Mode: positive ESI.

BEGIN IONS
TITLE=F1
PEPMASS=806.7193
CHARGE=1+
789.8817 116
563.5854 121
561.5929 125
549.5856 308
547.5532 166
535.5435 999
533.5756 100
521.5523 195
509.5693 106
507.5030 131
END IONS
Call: Ion formula probably C50H96NO6+. Estimated probability 0.60. Retention 69.0 min.
Peak formulas, by exact mass: 561.5929: C39H77O+; 535.5435: C36H71O2+

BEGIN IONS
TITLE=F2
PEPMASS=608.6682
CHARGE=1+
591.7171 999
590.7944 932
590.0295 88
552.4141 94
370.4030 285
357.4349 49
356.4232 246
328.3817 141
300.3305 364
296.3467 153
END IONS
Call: Ion formula probably C41H86NO+. Retention 69.0 min.

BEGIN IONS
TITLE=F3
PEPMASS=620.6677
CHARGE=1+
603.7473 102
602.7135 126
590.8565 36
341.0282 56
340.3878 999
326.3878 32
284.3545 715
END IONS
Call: The ion is C42H86NO+. A better scan would help confirm this. Retention 69.0 min.

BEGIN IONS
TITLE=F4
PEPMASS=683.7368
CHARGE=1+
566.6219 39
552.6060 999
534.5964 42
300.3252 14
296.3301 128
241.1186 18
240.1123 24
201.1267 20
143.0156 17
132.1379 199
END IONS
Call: Likely inorganic or metal-containing ion. Estimated probability 0.80. Retention 69.1 min.

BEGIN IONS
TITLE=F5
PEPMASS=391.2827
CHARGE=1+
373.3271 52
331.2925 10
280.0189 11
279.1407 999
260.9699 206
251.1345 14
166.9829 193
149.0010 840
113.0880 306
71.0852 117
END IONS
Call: Ion formula probably C24H39O4+. A better scan would help confirm this. Much of the strong signal is not assigned to this ion. Retention 69.4 min.

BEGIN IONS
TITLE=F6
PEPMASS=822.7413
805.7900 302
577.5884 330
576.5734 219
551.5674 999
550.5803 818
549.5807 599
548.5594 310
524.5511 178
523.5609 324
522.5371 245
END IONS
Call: Ion formula probably C51H98NO6+. What was isolated is the M+2 isotope of that ion. Retention 69.4 min.

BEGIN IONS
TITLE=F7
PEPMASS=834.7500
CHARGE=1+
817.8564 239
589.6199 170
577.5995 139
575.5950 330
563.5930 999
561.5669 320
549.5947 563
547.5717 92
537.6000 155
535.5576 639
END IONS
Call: The ion is C52H100NO6+. A better scan would help confirm this. Retention 69.7 min.

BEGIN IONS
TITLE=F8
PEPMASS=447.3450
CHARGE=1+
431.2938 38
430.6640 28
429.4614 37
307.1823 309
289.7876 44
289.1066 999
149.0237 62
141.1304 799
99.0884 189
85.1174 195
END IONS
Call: Ion formula probably C28H47O4+. Much of the strong signal is not assigned to this ion. Retention 69.7 min.

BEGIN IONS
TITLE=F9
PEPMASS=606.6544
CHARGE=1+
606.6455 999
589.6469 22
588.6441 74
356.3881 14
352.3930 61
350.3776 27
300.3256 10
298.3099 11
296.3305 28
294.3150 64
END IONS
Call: Neutral losses: H2O to 588.6441. Candidate ion formulas, none certain: C41H84NO+ 0.73. The first would be C41H83NO as [M+H]+. If C41H84NO+: peaks explained: 588.6441 C41H82N+, 356.3881 C23H50NO+, 352.3930 C24H50N+, 350.3776 C24H48N+, 300.3256 C19H42NO+, 298.3099 C19H40NO+, 296.3305 C20H42N+, 294.3150 C20H40N+. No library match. Retention 69.8 min.

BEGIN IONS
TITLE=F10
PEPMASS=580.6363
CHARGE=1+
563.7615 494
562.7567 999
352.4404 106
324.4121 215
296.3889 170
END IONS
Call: Likely inorganic or metal-containing ion. A better scan would help confirm this. Estimated probability 0.78. Retention 69.8 min.

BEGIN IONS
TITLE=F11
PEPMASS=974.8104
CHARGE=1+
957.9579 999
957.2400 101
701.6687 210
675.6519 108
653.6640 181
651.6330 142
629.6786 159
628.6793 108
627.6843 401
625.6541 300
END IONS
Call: Ion formula probably C63H108NO6+. A better scan would help confirm this. Retention 69.8 min.

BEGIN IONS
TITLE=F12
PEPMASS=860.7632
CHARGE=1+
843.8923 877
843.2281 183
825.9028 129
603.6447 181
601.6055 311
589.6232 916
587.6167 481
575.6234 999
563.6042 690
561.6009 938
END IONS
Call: Ion formula probably C54H102NO6+. A better scan would help confirm this. Retention 69.8 min.

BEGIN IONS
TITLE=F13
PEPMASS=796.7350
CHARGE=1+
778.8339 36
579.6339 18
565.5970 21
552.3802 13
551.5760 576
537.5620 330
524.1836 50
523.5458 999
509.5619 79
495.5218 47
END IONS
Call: Ion formula probably C49H98NO6+. Retention 69.9 min.
Peak formulas, by exact mass: 551.5760: C37H75O2+; 523.5458: C35H71O2+

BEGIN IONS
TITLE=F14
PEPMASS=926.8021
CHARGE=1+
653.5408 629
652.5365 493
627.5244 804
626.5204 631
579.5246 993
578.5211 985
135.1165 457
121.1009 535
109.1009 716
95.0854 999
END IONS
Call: Ion formula probably C59H106NO6+. Retention 70.0 min.

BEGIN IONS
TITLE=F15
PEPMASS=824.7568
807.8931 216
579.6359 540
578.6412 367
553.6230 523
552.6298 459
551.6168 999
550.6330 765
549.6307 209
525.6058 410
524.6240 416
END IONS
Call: Ion formula probably C51H100NO6+. What was isolated is the M+2 isotope of that ion. Retention 70.1 min.

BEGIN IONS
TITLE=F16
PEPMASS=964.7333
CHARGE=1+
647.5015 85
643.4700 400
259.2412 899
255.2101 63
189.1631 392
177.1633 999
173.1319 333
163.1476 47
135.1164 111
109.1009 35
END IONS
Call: Ion formula probably C63H98NO6+. Estimated probability 0.51. Retention 70.1 min.
Peak formulas, by exact mass: 647.5015: C43H67O4+; 643.4700: C43H63O4+; 259.2412: C19H31+; 255.2101: C19H27+; 189.1631: C14H21+; 177.1633: C13H21+; 173.1319: C13H17+; 163.1476: C12H19+; 135.1164: C10H15+

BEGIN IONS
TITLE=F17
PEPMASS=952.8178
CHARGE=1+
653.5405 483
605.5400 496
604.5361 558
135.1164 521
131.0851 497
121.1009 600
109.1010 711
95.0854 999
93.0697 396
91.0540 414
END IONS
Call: Ion formula probably C61H108NO6+. Retention 70.3 min.

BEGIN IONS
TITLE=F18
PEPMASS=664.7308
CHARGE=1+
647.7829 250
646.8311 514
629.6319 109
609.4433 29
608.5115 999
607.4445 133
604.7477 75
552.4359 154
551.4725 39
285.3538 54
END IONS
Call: Likely inorganic or metal-containing ion. Estimated probability 0.65. Retention 70.4 min.

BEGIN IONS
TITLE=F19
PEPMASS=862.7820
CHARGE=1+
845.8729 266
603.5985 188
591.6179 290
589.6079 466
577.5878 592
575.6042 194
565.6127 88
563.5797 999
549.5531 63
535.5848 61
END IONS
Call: Ion formula probably C54H104NO6+. Retention 70.5 min.

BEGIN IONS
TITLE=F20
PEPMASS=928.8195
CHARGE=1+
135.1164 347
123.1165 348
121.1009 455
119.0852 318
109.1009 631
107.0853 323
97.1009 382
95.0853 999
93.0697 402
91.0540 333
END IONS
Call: Ion formula probably C59H108NO6+. Retention 70.6 min.

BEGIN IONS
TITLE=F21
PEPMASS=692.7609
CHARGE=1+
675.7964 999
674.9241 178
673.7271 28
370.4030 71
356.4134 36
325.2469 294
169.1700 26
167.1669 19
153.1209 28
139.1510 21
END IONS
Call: Likely inorganic or metal-containing ion. Estimated probability 0.80. Retention 70.7 min.

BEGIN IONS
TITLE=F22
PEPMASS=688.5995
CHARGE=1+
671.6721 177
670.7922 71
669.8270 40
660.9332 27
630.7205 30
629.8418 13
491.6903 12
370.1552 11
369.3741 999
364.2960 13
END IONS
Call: Ion formula probably C47H78NO2+. A better scan would help confirm this. Retention 70.7 min.

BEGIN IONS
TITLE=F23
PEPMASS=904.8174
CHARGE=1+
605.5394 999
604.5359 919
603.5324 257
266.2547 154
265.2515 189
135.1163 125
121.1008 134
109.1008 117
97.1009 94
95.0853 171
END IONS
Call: Ion formula probably C57H108NO6+. What was isolated is the M+2 isotope of that ion. Retention 70.9 min.

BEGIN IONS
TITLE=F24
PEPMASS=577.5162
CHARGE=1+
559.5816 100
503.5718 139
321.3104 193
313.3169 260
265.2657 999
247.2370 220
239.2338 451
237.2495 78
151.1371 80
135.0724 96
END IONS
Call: The ion is C37H69O4+. A better scan would help confirm this. Retention 70.9 min.

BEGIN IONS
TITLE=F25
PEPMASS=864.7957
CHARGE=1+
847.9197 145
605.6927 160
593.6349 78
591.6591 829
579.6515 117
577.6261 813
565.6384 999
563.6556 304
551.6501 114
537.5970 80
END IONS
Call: The ion is C54H106NO6+. A better scan would help confirm this. Retention 71.1 min.

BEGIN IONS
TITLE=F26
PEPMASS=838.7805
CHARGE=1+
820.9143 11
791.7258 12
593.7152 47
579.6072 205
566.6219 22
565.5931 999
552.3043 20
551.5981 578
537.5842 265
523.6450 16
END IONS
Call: Ion formula probably C52H104NO6+. Estimated probability 0.59. Retention 71.1 min.
Peak formulas, by exact mass: 579.6072: C39H79O2+

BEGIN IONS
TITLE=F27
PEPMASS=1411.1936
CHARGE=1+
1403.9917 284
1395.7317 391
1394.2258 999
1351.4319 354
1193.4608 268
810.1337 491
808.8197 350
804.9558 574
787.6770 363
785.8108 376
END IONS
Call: Ion formula probably C98H156NO4+. Another ion of the same compound would help confirm this. Much of the strong signal is not assigned to this ion. Retention 71.2 min.

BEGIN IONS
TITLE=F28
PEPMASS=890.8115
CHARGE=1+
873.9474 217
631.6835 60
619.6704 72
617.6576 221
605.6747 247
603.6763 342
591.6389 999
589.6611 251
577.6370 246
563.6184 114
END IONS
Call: Ion formula probably C56H108NO6+. A better scan would help confirm this. Retention 71.2 min.

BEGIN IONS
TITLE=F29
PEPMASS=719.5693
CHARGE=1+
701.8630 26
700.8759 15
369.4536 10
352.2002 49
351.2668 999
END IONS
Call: A weak lead: CE 22:6, C49H76O2, [M+Na]+. Another ion of the same compound would help confirm this. Estimated probability 0.54. Retention 71.3 min.
Peak formulas, by exact mass: 351.2668: C25H35O+

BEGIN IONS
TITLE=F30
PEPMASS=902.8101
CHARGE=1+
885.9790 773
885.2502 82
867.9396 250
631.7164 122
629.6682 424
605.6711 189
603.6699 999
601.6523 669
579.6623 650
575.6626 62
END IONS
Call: The ion is C57H108NO6+. A better scan would help confirm this. Retention 71.3 min.

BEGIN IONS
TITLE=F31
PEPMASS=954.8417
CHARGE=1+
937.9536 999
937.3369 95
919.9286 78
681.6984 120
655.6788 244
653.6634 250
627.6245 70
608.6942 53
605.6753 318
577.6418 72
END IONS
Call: Ion formula probably C61H112NO6+. A better scan would help confirm this. Much of the strong signal is not assigned to this ion. Retention 71.3 min.

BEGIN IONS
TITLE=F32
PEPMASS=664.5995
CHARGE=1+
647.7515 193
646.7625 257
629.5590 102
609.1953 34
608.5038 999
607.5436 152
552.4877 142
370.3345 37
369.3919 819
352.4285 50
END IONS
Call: Ion formula probably C45H78NO2+. A better scan would help confirm this. Much of the strong signal is not assigned to this ion. Retention 71.4 min.

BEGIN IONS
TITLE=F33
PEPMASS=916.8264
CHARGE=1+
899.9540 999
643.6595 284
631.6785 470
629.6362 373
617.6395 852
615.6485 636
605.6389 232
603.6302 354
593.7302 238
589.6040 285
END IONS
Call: The ion is C58H110NO6+. A better scan would help confirm this. Retention 71.4 min.

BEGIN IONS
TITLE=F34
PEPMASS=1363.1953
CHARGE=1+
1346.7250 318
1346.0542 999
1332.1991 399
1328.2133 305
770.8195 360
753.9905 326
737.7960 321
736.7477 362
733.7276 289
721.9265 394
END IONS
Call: Ion formula probably C94H156NO4+. Another ion of the same compound would help confirm this. Much of the strong signal is not assigned to this ion. Retention 71.5 min.

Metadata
Organism or sample type: Homo sapiens
Mass spectrometer: LTQ Orbitrap Velos
Material: primary lung fibroblasts
Treatment: icMERS-CoV infection
Time: 0 h
Method: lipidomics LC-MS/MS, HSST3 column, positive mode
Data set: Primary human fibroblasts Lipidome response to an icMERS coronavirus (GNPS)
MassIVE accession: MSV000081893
